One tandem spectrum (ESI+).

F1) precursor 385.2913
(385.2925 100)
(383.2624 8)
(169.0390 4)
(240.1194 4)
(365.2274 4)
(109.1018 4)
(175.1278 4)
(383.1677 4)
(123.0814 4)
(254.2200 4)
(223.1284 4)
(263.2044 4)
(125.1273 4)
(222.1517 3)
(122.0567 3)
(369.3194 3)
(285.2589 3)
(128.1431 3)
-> Composition C20H42NaO5+; not identified further. Another ion of the same compound would help confirm this. Eluted at 295 s.

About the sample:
Acquired on: maXis
Run type: blank
Data set: AMG 500 09202016
Keywords: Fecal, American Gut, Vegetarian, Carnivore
